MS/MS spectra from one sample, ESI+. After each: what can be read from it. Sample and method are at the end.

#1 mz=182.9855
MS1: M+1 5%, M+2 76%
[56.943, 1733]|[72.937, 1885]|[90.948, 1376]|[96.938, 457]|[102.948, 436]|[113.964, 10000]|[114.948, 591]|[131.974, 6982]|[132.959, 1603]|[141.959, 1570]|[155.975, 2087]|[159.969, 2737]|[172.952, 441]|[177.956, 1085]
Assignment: Reads as inorganic or metal-containing ion. It comes off at 13.7 min. Energy setting: 40.

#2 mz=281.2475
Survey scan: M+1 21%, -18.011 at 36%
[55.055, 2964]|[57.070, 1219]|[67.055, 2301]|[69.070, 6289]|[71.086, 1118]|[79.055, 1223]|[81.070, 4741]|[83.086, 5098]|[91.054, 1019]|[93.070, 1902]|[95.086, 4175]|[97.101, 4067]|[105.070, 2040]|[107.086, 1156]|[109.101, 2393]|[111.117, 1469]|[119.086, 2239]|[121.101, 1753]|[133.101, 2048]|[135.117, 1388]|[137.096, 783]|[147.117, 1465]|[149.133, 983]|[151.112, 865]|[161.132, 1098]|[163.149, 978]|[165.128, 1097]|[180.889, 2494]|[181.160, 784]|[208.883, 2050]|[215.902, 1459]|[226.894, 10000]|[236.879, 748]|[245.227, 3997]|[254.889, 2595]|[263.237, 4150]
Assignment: Composition C18H33O2+; not identified further. It comes off at 13.7 min. Energy setting: 40.
Assigned peaks: 263.237: C18H31O+; 245.227: C18H29+; 165.128: C11H17O+; 163.149: C12H19+; 151.112: C10H15O+; 149.133: C11H17+; 147.117: C11H15+; 137.096: C9H13O+; 135.117: C10H15+; 133.101: C10H13+; 121.101: C9H13+; 119.086: C9H11+; 111.117: C8H15+; 109.101: C8H13+; 107.086: C8H11+; 105.070: C8H9+; 97.101: C7H13+; 95.086: C7H11+; 93.070: C7H9+; 91.054: C7H7+; 83.086: C6H11+; 81.070: C6H9+; 79.055: C6H7+; 71.086: C5H11+; 69.070: C5H9+; 67.055: C5H7+; 57.070: C4H9+; 55.055: C4H7+

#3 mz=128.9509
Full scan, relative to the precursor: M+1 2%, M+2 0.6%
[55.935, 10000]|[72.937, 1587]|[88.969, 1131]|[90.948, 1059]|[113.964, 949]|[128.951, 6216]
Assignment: Reads as inorganic or metal-containing ion. It comes off at 13.7 min. Energy setting: 40.

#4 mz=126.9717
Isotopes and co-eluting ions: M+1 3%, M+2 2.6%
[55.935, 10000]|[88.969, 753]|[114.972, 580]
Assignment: Reads as inorganic or metal-containing ion. It comes off at 13.7 min. Energy setting: 40.

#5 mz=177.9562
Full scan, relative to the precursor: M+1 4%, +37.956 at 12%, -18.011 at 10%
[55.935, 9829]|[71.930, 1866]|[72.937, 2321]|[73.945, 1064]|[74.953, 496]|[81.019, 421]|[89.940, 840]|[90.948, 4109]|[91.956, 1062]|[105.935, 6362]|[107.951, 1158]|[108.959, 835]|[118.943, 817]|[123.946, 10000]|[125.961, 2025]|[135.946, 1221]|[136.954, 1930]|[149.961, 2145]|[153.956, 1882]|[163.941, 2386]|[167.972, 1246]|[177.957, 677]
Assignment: Reads as inorganic or metal-containing ion. It comes off at 13.7 min. Energy setting: 40.

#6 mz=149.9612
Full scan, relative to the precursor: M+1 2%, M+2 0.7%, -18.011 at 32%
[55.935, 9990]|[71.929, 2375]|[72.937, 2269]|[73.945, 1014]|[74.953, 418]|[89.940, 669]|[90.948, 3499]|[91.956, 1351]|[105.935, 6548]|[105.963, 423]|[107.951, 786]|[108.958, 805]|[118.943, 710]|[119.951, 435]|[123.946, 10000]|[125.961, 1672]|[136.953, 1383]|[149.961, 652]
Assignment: Reads as inorganic or metal-containing ion. It comes off at 13.7 min. Energy setting: 40.

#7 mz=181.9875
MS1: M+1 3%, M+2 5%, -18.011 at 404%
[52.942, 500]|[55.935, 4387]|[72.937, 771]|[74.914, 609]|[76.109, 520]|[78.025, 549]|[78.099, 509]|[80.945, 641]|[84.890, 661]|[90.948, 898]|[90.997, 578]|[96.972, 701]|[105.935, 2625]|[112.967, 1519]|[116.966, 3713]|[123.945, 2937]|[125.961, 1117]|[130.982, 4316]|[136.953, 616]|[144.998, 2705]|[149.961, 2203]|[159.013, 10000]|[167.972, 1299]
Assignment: Reads as inorganic or metal-containing ion. It comes off at 13.7 min. Energy setting: 40.

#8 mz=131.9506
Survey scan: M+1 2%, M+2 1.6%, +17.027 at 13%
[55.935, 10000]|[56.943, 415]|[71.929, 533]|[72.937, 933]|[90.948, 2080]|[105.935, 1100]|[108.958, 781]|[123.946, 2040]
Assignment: Reads as inorganic or metal-containing ion. It comes off at 13.7 min. Energy setting: 40.

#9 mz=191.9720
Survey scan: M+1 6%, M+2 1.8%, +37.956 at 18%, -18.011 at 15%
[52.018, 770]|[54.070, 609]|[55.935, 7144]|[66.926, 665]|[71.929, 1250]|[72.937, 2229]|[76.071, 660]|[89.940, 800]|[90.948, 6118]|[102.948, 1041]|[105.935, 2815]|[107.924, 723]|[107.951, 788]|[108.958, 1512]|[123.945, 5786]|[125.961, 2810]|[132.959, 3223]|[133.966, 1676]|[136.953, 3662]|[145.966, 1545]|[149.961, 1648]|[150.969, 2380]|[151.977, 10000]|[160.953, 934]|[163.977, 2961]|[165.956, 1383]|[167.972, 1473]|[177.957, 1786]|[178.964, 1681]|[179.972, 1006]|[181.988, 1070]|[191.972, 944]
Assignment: Reads as inorganic or metal-containing ion. It comes off at 13.7 min. Energy setting: 40.

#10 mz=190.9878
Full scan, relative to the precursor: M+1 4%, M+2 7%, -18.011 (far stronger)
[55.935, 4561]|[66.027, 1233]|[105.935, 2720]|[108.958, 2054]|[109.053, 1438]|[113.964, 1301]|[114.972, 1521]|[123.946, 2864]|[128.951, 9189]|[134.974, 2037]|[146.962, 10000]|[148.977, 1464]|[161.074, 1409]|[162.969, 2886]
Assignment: Reads as inorganic or metal-containing ion. It comes off at 13.7 min. Energy setting: 40.

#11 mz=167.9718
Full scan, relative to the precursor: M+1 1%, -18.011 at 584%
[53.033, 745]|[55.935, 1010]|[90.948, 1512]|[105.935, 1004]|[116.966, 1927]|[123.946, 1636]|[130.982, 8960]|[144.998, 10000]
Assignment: Reads as inorganic or metal-containing ion. It comes off at 13.7 min. Energy setting: 40.

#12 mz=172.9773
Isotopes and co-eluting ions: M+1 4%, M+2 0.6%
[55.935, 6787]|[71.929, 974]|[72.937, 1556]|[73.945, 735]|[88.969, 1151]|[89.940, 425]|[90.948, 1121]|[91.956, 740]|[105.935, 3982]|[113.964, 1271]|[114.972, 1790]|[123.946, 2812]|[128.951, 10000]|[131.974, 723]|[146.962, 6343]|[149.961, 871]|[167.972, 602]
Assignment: Reads as inorganic or metal-containing ion. It comes off at 13.7 min. Energy setting: 40.

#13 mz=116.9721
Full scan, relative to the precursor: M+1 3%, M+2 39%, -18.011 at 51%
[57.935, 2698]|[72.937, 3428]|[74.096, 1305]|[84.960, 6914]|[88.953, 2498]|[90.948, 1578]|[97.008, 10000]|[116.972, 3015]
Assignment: Reads as inorganic or metal-containing ion. It comes off at 13.7 min. Energy setting: 40.

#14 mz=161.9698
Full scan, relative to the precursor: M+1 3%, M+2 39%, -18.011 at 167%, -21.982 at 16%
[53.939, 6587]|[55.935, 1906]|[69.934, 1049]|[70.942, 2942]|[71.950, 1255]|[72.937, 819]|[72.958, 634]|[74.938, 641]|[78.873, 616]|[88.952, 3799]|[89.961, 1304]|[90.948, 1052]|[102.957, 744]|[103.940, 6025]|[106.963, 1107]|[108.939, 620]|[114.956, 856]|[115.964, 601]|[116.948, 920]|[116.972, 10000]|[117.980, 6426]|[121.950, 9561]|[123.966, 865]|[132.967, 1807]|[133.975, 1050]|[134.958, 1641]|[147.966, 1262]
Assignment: Reads as inorganic or metal-containing ion. It comes off at 13.7 min. Energy setting: 40.

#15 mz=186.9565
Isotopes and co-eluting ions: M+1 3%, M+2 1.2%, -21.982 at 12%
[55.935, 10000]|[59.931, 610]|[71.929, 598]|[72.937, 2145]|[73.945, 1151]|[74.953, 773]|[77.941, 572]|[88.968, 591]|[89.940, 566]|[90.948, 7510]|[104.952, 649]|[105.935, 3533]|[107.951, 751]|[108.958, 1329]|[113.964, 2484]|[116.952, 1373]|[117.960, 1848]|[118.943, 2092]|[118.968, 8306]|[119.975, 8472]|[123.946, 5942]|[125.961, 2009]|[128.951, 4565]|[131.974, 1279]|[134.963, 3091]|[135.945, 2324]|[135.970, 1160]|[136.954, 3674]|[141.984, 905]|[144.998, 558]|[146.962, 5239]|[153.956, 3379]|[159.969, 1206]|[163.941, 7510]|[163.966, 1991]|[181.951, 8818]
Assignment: Reads as inorganic or metal-containing ion. It comes off at 13.7 min. Energy setting: 40.

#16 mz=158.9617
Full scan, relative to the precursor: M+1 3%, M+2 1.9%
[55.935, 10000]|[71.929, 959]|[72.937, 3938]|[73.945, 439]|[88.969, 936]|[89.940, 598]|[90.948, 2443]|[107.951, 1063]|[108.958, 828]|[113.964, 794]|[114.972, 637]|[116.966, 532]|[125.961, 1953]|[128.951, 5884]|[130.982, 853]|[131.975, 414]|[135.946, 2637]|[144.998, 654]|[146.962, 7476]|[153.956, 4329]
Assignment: Reads as inorganic or metal-containing ion. It comes off at 13.7 min. Energy setting: 40.

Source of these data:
Organism: Mus musculus
Instrument: Thermo Q Exactive HF hybrid Orbitrap
Sample: genotype: wild type; time: 2 days; material: brown adipose tissue; treatment: room temperature control 23 C; method: positive mode, BEH C18
Data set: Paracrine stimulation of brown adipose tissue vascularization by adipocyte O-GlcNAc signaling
